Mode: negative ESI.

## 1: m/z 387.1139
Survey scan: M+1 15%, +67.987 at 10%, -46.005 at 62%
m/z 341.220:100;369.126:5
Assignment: The ion is C13H23O13-. A better scan would help confirm this. Some main peaks are unassigned, so the spectrum may be mixed. Retention 17.2 min. Collision energy 35.

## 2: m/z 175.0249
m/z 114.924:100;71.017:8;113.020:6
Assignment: Reads as inorganic or metal-containing ion. A better scan would help confirm this. Retention 17.8 min. Collision energy 35.

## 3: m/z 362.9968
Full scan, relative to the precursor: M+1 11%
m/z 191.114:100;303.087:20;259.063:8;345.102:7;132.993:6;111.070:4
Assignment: Reads as inorganic or metal-containing ion. A better scan would help confirm this. Retention 17.3 min. Collision energy 35.

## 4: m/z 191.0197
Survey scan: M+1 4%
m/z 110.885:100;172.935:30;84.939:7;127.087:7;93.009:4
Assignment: Best ion formula, uncertain: C6H7O7-. A better scan would help confirm this. Some main peaks are unassigned, so the spectrum may be mixed. Retention 18.2 min. Collision energy 35.

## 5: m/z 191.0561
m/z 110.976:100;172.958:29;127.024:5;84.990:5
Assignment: Best ion formula, uncertain: C7H11O6-. Some main peaks are unassigned, so the spectrum may be mixed. The spectrum may be mixed. Retention 17.5 min. Collision energy 35.

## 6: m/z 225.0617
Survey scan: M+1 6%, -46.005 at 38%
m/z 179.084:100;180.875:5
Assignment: Best ion formula, uncertain: C7H13O8-. A better scan would help confirm this. Some main peaks are unassigned, so the spectrum may be mixed. Retention 17.9 min. Collision energy 35.

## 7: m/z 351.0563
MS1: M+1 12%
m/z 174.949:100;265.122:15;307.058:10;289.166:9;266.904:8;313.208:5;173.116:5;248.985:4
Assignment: Best ion formula, uncertain: C12H15O12-. This ion alone may not settle the call. Some main peaks are unassigned, so the spectrum may be mixed. Retention 18.5 min. Collision energy 35.

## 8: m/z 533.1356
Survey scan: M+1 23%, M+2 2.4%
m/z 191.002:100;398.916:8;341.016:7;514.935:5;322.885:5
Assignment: Tentative formulas, best first: C22H29O13S- (47% of fragment height). Retention 17.3 min. Collision energy 35.

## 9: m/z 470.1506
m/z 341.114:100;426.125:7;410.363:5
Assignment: Unknown. Retention 18.1 min. Collision energy 35.

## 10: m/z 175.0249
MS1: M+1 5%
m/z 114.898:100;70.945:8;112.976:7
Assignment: Best ion formula, uncertain: C6H7O6-. Some main peaks are unassigned, so the spectrum may be mixed. Retention 18.2 min. Collision energy 35.

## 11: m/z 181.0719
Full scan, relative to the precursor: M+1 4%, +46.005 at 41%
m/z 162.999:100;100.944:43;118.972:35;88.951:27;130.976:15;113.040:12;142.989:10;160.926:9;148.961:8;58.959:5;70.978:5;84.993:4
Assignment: Best ion formula, uncertain: C6H13O6-. Some main peaks are unassigned, so the spectrum may be mixed. Retention 17.8 min. Collision energy 35.

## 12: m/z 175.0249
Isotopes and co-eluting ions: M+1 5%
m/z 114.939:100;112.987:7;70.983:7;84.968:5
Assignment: Best ion formula, uncertain: C6H7O6-. Some main peaks are unassigned, so the spectrum may be mixed. Retention 18.4 min. Collision energy 35.

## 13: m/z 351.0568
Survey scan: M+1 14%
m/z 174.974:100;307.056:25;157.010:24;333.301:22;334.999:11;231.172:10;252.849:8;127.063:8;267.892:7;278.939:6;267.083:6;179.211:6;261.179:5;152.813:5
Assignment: Best ion formula, uncertain: C12H15O12-. This ion alone may not settle the call. Retention 18.4 min. Collision energy 35.

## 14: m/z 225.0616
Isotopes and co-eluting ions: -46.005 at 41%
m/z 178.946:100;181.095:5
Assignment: Best ion formula, uncertain: C7H13O8-. A better scan would help confirm this. Some main peaks are unassigned, so the spectrum may be mixed. Retention 17.8 min. Collision energy 35.

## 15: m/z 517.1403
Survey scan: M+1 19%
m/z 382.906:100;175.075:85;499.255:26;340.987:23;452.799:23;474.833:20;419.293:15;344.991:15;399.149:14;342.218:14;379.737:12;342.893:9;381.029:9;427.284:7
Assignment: Best ion formula, uncertain: C18H29O17-. A better scan would help confirm this. Some main peaks are unassigned, so the spectrum may be mixed. Retention 17.6 min. Collision energy 35.

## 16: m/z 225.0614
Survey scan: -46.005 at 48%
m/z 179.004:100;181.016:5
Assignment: Best ion formula, uncertain: C7H13O8-. A better scan would help confirm this. Some main peaks are unassigned, so the spectrum may be mixed. Retention 18.4 min. Collision energy 35.

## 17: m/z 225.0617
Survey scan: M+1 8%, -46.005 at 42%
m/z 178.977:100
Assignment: Best ion formula, uncertain: C7H13O8-. A better scan would help confirm this. Some main peaks are unassigned, so the spectrum may be mixed. Retention 18.3 min. Collision energy 35.

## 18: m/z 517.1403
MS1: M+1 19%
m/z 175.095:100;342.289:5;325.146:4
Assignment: Best ion formula, uncertain: C18H29O17-. A better scan would help confirm this. Some main peaks are unassigned, so the spectrum may be mixed. Retention 18.5 min. Collision energy 35.

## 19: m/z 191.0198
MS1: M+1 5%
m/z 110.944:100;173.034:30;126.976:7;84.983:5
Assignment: Best ion formula, uncertain: C6H7O7-. A better scan would help confirm this. Some main peaks are unassigned, so the spectrum may be mixed. Retention 17.7 min. Collision energy 35.

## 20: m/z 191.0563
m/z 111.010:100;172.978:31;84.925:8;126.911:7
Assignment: Best ion formula, uncertain: C7H11O6-. Some main peaks are unassigned, so the spectrum may be mixed. The spectrum may be mixed. Retention 17.9 min. Collision energy 35.

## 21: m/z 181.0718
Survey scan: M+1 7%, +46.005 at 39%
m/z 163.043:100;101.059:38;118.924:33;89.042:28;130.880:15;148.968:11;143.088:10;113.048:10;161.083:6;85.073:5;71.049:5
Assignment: Best ion formula, uncertain: C6H13O6-. Some main peaks are unassigned, so the spectrum may be mixed. Retention 17.9 min. Collision energy 35.

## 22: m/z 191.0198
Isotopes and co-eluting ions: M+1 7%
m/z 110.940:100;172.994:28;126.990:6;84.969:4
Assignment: Reads as inorganic or metal-containing ion. Retention 17.3 min. Collision energy 35.

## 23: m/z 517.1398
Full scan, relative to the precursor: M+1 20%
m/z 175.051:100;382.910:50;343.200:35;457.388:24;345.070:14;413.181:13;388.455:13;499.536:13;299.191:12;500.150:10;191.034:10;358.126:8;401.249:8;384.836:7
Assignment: Best ion formula, uncertain: C18H29O17-. A better scan would help confirm this. Some main peaks are unassigned, so the spectrum may be mixed. Retention 17.6 min. Collision energy 35.

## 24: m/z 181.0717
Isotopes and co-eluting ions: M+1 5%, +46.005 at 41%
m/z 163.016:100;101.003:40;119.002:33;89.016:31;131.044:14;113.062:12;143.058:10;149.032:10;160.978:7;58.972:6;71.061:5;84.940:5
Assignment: Best ion formula, uncertain: C6H13O6-. Some main peaks are unassigned, so the spectrum may be mixed. Retention 17.4 min. Collision energy 35.

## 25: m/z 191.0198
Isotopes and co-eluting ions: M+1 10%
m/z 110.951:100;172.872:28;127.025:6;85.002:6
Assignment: Reads as inorganic or metal-containing ion. Retention 17.8 min. Collision energy 35.

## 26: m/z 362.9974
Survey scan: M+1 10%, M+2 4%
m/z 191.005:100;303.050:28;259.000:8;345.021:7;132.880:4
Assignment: Reads as inorganic or metal-containing ion. A better scan would help confirm this. Retention 17.4 min. Collision energy 35.

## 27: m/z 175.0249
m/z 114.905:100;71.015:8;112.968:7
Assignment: Best ion formula, uncertain: C6H7O6-. A better scan would help confirm this. Some main peaks are unassigned, so the spectrum may be mixed. Retention 17.6 min. Collision energy 35.

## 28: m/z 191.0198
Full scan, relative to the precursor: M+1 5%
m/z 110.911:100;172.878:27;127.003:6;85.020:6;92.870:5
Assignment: Best ion formula, uncertain: C6H7O7-. Some main peaks are unassigned, so the spectrum may be mixed. Retention 18.3 min. Collision energy 35.

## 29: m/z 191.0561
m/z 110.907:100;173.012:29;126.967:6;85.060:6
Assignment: Best ion formula, uncertain: C7H11O6-. Some main peaks are unassigned, so the spectrum may be mixed. The spectrum may be mixed. Retention 18.0 min. Collision energy 35.

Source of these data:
Listed for the study as a whole: Petroselinum crispum, blank sample
Mass spectrometer: LTQ-FT (Thermo Fisher Scientific)
Sample: cultivar: Paramount; tissue: shoot; organism: Petroselinum crispum; treatment: greenhouse grown
Study: LC-MS analysis of parsley
Repository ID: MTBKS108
